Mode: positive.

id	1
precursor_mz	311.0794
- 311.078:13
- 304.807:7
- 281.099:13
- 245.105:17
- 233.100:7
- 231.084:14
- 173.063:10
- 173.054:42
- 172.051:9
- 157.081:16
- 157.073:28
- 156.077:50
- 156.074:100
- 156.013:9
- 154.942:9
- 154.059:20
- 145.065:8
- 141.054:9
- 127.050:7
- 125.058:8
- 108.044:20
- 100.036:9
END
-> The ion is C12H15N4O4S+. Eluted at 8.8 min. Collision energy 15.

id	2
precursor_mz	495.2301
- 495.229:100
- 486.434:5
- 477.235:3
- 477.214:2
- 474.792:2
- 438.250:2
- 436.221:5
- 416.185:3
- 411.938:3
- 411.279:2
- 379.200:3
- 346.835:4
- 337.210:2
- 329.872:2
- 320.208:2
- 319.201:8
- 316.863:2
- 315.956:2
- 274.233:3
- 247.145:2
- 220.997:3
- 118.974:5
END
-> Neutral losses: C6H8O6 to 319.201. No formula scored well. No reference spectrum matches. Eluted at 8.2 min. Collision energy 15.

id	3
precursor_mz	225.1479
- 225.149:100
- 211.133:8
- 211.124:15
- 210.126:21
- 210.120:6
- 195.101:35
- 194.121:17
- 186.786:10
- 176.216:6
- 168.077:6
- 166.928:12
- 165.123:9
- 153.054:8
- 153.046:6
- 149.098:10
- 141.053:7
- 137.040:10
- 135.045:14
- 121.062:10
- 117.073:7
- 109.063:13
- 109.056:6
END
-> Ion formula probably C13H21O3+. Eluted at 11.6 min. Collision energy 15.

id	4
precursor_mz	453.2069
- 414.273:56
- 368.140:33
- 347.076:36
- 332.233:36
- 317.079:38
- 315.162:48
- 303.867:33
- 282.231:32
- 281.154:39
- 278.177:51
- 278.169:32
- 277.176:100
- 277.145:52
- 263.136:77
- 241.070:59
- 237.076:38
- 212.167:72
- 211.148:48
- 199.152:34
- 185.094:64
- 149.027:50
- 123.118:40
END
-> Neutral losses: C6H8O6 to 277.176. Low-mass fragments fit 123.118 C9H15+. No formula scored well. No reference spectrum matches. Eluted at 6.8 min. Collision energy 15.

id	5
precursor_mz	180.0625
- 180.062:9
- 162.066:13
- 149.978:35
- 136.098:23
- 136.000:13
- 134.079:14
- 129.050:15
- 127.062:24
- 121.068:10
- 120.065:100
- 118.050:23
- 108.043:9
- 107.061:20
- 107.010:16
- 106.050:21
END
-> Low-mass fragments fit 118.050 C4H8NO3+, 106.050 C3H8NO3+. No formula scored well. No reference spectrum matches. Eluted at 5.0 min. Collision energy 15.

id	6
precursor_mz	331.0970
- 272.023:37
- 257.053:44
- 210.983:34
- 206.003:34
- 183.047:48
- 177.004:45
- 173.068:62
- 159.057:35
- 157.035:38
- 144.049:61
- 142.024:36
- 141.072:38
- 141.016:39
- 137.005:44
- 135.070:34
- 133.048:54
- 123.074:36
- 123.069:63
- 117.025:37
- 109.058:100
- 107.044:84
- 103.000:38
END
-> Neutral losses: C3H9N to 272.023. No formula scored well. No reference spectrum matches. Eluted at 6.2 min. Collision energy 15.

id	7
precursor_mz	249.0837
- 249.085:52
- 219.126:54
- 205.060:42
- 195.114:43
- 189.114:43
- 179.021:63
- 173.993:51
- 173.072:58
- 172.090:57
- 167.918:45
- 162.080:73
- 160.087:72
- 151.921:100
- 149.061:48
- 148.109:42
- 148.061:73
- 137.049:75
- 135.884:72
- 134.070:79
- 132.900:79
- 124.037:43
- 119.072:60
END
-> Ion formula probably C10H14N2NaO4+. Another ion of the same compound would help confirm this. Some main peaks are unassigned, so the spectrum may be mixed. Eluted at 1.7 min. Collision energy 15.

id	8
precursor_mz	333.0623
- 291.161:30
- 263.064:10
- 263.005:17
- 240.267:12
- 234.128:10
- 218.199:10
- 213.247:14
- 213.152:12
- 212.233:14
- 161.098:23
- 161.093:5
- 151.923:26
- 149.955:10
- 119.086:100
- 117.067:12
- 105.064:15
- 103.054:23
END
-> Ion formula probably C12H14N4NaO4S+. Another ion of the same compound would help confirm this. Eluted at 8.1 min. Collision energy 15.

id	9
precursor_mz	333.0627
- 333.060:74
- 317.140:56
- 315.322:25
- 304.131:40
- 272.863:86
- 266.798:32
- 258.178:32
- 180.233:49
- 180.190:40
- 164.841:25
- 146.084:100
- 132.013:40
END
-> Ion formula probably C12H14N4NaO4S+. Another ion of the same compound would help confirm this. Some main peaks are unassigned, so the spectrum may be mixed. Eluted at 9.6 min. Collision energy 15.

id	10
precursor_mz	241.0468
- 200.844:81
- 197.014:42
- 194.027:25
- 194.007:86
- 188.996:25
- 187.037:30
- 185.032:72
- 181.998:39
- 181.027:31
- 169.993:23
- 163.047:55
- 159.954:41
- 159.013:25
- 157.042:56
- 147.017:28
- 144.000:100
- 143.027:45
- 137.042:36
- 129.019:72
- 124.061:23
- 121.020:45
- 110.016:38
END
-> Ion formula probably C12H10NaO4+. Another ion of the same compound would help confirm this. Some main peaks are unassigned, so the spectrum may be mixed. Eluted at 6.4 min. Collision energy 15.

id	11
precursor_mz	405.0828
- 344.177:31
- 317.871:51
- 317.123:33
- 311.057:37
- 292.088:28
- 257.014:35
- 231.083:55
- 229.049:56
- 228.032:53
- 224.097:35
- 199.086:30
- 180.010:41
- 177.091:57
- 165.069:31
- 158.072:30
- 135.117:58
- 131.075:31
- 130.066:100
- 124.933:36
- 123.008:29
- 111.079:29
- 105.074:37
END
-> Neutral losses: C6H8O6 to 229.049. Low-mass fragments fit 135.117 C10H15+, 130.066 C9H8N+. Possible markers: 130.066 (indole methylene). No formula scored well. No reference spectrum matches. Eluted at 2.6 min. Collision energy 15.

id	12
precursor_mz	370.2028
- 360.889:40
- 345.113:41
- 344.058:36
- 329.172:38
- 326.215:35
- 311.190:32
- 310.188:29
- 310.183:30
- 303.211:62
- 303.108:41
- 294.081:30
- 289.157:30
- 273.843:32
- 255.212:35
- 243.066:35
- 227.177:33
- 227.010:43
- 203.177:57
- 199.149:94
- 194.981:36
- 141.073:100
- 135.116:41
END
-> Neutral losses: CO2 to 326.215, C2H4O2 to 310.183. No formula scored well. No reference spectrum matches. Eluted at 7.4 min. Collision energy 15.

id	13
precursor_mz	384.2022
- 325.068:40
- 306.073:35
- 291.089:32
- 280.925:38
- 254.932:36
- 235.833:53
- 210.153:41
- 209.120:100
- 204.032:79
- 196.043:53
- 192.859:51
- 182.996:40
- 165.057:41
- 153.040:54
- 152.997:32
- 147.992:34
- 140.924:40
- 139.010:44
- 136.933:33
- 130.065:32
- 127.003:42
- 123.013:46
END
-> Low-mass fragments fit 130.065 C9H8N+, 127.003 C5H3O4+. Possible markers: 130.065 (indole methylene). No formula scored well. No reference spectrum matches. Eluted at 4.0 min. Collision energy 15.

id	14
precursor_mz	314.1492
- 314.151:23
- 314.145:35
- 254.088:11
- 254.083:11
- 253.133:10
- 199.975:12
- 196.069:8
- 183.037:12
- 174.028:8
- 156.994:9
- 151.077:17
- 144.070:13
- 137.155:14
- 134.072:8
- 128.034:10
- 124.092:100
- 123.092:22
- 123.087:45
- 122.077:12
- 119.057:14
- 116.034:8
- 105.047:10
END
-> Low-mass fragments fit 128.034 C5H6NO3+, 123.092 C7H11N2+, 116.034 C4H6NO3+. No formula scored well. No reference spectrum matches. Eluted at 6.0 min. Collision energy 15.

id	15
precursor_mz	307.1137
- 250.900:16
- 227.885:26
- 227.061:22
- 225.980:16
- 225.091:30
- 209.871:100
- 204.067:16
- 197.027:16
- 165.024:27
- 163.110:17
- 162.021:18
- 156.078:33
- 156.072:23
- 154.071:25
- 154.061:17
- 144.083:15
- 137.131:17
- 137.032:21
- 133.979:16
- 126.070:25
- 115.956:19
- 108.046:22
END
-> Low-mass fragments fit 108.046 C6H6NO+. No formula scored well. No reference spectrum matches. Eluted at 3.7 min. Collision energy 15.

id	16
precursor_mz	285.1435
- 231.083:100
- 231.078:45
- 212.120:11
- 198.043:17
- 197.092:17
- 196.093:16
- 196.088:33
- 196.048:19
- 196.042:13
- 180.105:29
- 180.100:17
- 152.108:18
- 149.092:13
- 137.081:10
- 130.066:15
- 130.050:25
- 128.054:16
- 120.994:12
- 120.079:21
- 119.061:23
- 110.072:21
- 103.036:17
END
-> Low-mass fragments fit 152.108 C9H14NO+, 130.066 C9H8N+. Possible markers: 130.066 (indole methylene). No formula scored well. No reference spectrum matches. Eluted at 1.9 min. Collision energy 15.

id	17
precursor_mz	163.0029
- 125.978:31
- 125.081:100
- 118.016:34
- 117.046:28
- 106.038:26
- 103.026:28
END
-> Ion formula probably C8H3O4+. Possibly formed in the source. Some main peaks are unassigned, so the spectrum may be mixed. Eluted at 4.4 min. Collision energy 15.

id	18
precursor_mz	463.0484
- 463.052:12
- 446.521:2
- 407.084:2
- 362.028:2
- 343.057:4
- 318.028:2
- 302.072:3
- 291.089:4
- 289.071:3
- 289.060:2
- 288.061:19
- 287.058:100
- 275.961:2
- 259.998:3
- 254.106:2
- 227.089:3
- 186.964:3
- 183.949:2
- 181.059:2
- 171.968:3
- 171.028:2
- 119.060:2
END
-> Tentative formulas, best first: C16H19N2O10S2+, score 0.10. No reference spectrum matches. Eluted at 6.0 min. Collision energy 15.

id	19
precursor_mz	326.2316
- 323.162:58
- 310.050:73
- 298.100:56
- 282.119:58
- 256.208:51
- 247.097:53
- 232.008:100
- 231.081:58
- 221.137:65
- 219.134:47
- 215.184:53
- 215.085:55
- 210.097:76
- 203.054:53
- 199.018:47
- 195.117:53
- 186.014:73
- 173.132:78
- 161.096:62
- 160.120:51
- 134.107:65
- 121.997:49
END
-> Ion formula probably C18H32NO4+. Some main peaks are unassigned, so the spectrum may be mixed. Eluted at 6.8 min. Collision energy 15.

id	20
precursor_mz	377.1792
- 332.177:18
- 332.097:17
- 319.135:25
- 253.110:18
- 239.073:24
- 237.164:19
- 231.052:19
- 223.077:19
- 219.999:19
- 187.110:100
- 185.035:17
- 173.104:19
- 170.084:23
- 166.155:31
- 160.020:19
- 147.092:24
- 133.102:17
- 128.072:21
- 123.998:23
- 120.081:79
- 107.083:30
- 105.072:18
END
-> Low-mass fragments fit 133.102 C10H13+, 128.072 C6H10NO2+, 120.081 C8H10N+. Possible markers: 120.081 (phenylalanine immonium). No formula scored well. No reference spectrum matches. Eluted at 2.6 min. Collision energy 15.

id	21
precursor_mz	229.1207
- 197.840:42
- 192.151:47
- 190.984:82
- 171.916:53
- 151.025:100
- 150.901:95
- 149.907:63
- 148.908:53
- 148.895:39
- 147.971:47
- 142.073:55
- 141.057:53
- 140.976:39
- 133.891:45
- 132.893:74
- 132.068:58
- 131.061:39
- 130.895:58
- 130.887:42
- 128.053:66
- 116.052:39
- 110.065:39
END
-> Ion formula probably C15H17O2+. This scan alone may not settle the call. Some main peaks are unassigned, so the spectrum may be mixed. Eluted at 5.2 min. Collision energy 15.

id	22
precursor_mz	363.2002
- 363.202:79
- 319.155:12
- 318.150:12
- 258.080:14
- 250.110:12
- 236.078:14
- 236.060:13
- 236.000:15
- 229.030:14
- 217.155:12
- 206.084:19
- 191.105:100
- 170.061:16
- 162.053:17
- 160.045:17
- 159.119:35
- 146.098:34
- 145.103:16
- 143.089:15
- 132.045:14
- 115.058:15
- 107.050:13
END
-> Low-mass fragments fit 146.098 C10H12N+. No formula scored well. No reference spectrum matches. Eluted at 2.5 min. Collision energy 15.

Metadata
Mass spectrometer: Waters SYNAPT G2-S
